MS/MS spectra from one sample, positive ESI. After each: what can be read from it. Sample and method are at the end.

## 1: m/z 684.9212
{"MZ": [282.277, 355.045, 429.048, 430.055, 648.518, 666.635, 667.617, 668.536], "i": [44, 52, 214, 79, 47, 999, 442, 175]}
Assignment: Reads as inorganic or metal-containing ion. Confidence 0.65. Observed at 1081 s.

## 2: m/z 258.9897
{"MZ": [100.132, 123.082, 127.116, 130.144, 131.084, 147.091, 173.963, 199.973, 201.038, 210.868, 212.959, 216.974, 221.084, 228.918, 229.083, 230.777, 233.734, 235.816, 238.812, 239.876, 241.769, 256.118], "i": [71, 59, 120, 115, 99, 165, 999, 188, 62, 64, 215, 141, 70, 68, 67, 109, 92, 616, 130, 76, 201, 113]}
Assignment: Reads as inorganic or metal-containing ion. Confidence 0.65. Observed at 1115 s.

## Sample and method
Species: Fungi
MS platform: amaZon X
Study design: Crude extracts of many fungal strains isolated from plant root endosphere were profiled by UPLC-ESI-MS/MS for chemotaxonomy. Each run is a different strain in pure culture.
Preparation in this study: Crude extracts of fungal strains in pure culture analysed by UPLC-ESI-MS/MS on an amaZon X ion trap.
Material: crude extract of pure fungal culture
Setting: root endosphere isolate
Method: UPLC-ESI-MS/MS, amaZon X
Dataset: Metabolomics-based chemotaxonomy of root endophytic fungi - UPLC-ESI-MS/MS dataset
Keywords: Endophytes, Fungi
